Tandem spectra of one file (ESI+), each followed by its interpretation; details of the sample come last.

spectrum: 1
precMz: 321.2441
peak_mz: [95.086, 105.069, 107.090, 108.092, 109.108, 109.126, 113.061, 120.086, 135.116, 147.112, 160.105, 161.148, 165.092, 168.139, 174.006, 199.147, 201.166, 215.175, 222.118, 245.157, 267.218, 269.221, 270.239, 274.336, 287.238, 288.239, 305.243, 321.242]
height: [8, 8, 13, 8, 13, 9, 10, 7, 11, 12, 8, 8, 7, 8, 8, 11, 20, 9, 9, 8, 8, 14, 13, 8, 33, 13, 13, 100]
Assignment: Tentative composition C20H33O3+. Eluted at 10.7 min.

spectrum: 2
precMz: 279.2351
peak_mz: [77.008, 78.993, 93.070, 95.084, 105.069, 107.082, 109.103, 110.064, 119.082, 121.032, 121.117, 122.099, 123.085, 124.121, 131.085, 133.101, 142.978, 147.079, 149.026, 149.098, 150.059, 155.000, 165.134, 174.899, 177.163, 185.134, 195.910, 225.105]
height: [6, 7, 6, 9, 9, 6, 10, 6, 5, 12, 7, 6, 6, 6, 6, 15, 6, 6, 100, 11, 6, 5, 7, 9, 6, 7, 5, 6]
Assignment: Ion formula C18H31O2+; adduct and structure open. This scan alone may not settle the call. Some main peaks are unassigned, so the spectrum may be mixed. Eluted at 11.2 min.

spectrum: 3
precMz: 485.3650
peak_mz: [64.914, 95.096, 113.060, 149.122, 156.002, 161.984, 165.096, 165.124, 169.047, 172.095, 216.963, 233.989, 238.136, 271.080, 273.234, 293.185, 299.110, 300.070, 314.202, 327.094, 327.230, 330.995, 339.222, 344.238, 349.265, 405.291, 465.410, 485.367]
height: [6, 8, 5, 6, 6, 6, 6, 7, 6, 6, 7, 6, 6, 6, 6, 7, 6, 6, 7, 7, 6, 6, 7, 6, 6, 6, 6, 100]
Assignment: Tentative composition C31H49O4+. This scan alone may not settle the call. Eluted at 12.1 min.

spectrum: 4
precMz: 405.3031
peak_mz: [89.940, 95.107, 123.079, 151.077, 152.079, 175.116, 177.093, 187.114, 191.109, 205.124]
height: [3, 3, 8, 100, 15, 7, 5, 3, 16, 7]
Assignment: Tentative composition C25H41O4+. This ion alone may not settle the call. Estimated probability 0.52. Eluted at 11.1 min.

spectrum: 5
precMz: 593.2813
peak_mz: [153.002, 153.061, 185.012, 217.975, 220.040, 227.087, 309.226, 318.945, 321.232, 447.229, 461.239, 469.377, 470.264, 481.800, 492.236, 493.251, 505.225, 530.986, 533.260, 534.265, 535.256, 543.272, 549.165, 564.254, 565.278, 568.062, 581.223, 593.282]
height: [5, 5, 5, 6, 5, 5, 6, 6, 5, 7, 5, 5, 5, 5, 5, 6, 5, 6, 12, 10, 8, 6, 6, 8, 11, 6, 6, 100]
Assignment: Mass differences fit C2H4O2 to 533.260, C5H8O4 to 461.239, C6H10O4 to 447.229. Tentative composition C35H37N4O5+. This scan alone may not settle the call. Estimated probability 0.55. Eluted at 12.3 min.

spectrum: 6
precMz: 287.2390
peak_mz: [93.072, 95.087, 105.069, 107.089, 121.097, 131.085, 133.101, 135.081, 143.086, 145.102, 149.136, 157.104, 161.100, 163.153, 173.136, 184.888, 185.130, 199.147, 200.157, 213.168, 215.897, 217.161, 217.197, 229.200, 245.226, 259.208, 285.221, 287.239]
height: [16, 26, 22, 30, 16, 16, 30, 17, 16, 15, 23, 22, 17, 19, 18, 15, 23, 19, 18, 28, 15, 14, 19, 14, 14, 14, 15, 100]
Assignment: Mass differences fit C2H4 to 259.208. Tentative composition C20H31O+. Eluted at 12.4 min.

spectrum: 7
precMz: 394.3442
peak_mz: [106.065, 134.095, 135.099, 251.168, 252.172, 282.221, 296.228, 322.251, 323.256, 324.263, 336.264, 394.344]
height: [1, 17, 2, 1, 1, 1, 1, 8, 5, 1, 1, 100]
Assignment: [M+H]+ of C28H43N, probably DODPA, CC(C)(C)CC(C)(C)c1ccc(Nc2ccc(C(C)(C)CC(C)(C)C)cc2)cc1. Estimated probability 0.70. Eluted at 14.1 min.
Chance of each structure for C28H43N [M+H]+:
  DODPA, CC(C)(C)CC(C)(C)c1ccc(Nc2ccc(C(C)(C)CC(C)(C)C)cc2)cc1 0.70
  CCCCCC(C)(C)c1ccc(Nc2ccc(C(C)(C)CCCCC)cc2)cc1 0.12
  CCC(C)(C)C(C)(C)c1ccc(Nc2ccc(C(C)(C)C(C)(C)CC)cc2)cc1 0.04
  something else 0.14

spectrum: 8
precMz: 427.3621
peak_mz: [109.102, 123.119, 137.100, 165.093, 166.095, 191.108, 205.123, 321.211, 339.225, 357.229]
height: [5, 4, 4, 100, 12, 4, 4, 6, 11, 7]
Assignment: Likely formula C29H46O2 ([M+H]+, ion C29H47O2+). This scan alone may not settle the call. Estimated probability 0.73. Eluted at 10.5 min.
Chance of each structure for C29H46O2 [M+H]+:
  Cc1c(C)c2c(c(C)c1O)CCC(C)(CCCC(C)CC=CC(C)C=CCC(C)C)O2 0.12
  CC(C)=CCCC(C)=CCCC(C)CCCC1(C)CCc2c(C)c(O)c(C)c(C)c2O1 0.09
  something else 0.79

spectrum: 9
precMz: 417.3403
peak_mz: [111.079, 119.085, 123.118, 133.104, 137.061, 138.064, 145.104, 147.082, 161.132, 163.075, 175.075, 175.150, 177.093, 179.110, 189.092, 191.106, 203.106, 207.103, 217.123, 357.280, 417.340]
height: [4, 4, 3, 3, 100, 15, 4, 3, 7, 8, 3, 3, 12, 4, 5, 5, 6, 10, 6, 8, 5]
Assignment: Tentative composition C27H45O3+. This scan alone may not settle the call. Estimated probability 0.79. Eluted at 10.4 min.

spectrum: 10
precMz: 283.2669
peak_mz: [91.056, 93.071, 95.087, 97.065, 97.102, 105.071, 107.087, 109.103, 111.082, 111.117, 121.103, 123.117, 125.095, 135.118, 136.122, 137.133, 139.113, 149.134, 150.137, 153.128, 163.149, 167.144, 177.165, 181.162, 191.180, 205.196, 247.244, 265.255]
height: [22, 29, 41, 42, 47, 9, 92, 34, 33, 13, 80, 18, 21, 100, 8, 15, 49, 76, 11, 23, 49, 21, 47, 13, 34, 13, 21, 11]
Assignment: Mass differences fit H2O to 265.255, 2 H2O to 247.244. By mass alone: 137.133 C10H17+, 111.117 C8H15+, 109.103 C8H13+, 97.102 C7H13+, 95.087 C7H11+. No formula scored well. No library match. Eluted at 10.3 min.

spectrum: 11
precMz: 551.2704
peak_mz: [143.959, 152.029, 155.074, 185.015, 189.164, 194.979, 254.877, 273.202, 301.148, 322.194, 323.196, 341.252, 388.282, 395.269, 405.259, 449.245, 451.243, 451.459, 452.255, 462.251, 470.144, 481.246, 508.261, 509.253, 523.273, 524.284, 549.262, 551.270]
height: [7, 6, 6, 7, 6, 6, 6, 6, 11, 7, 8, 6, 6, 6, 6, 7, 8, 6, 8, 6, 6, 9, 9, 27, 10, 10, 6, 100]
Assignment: Mass differences fit CO to 523.273, HNCO to 508.261. No formula scored well. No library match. Eluted at 11.3 min.

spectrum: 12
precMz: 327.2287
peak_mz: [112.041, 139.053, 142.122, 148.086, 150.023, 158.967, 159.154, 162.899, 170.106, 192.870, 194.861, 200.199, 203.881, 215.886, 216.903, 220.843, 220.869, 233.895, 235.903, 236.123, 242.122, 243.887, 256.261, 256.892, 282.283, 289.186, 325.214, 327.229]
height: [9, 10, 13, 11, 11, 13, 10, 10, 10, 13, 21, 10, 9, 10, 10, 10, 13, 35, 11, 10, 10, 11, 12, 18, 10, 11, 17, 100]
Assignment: By mass alone: 112.041 C5H6NO2+. No formula scored well. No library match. Eluted at 13.8 min.

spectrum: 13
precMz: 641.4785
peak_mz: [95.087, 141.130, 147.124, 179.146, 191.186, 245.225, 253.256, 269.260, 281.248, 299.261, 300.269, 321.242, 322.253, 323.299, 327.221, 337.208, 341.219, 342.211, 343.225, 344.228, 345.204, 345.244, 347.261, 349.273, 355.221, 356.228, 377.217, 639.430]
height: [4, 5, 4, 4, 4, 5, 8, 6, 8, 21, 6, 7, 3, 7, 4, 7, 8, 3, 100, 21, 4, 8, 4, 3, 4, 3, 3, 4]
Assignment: Tentative composition C40H65O6+. Estimated probability 0.52. Eluted at 10.7 min.

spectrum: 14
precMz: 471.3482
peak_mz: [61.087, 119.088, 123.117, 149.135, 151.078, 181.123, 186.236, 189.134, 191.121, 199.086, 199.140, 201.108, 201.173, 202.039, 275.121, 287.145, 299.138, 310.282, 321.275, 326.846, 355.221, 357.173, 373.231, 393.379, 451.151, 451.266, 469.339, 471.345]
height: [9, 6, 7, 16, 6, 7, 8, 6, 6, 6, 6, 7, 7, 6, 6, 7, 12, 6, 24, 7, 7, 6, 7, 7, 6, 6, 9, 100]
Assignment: Tentative composition C30H47O4+. This scan alone may not settle the call. Eluted at 10.9 min.

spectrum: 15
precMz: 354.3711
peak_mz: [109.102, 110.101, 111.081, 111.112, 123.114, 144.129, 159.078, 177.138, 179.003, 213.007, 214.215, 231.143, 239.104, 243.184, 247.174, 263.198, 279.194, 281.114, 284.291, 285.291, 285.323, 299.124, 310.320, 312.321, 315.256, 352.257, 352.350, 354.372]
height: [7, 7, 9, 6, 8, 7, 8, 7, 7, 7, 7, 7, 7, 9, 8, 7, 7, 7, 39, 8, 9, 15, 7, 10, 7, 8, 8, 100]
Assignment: Tentative composition C23H48NO+. This scan alone may not settle the call. Eluted at 13.8 min.

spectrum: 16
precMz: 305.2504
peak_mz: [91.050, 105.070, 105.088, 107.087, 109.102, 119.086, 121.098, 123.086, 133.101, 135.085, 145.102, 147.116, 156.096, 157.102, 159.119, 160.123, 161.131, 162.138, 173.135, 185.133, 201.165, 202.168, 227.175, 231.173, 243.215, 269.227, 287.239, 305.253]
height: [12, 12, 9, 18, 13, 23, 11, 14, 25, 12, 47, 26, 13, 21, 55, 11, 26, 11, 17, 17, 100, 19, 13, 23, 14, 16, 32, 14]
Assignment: Mass differences fit H2O to 287.239. Ion formula C20H33O2+; adduct and structure open. This scan alone may not settle the call. Estimated probability 0.90. Eluted at 10.6 min.

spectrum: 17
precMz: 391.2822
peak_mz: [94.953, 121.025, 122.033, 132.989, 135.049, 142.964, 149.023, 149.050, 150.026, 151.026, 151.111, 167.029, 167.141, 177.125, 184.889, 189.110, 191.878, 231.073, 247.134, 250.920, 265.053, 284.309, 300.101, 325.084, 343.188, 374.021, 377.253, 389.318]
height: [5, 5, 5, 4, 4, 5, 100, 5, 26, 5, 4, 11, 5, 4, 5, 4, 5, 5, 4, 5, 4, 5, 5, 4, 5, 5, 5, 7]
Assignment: Likely formula C24H38O4 ([M+H]+, ion C24H39O4+). Estimated probability 0.79. Eluted at 13.5 min.

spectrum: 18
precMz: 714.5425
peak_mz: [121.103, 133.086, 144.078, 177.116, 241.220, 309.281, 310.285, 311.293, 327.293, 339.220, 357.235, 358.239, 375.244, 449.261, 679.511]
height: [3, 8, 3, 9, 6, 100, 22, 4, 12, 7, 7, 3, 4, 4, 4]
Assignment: Candidate ion formulas, none certain: C40H77NO7P+ (95% of fragment height). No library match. Eluted at 10.3 min.

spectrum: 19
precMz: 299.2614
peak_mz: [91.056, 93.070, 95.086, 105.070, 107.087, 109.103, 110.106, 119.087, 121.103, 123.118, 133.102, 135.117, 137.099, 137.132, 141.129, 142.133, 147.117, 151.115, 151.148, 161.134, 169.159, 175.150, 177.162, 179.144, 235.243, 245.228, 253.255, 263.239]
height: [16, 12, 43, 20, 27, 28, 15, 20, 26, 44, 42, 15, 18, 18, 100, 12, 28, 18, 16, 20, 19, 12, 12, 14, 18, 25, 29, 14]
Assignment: Mass differences fit 2 H2O to 263.239, CH2O2 to 253.255, 3 H2O to 245.228, CH2O2 + H2O to 235.243. Tentatively 10-Oxooctadecanoic acid, CCCCCCCCC(=O)CCCCCCCCC(=O)O (C18H34O3, [M+H]+). Estimated probability 0.62. Eluted at 10.7 min.
Chance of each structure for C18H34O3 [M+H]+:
  10-Oxooctadecanoic acid, CCCCCCCCC(=O)CCCCCCCCC(=O)O 0.62
  FA 18:1+1O, CCCCCCCCC1OC1CCCCCCCC(=O)O 0.04
  something else 0.34

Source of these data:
Source: Homo sapiens
Instrument: maXis
Study design: MS/MS data were collected from human stool samples in a time course study.
This injection: method: maXis instrument, MS/MS; material: stool
Title: Human Stool Study from Human Stool
Accession: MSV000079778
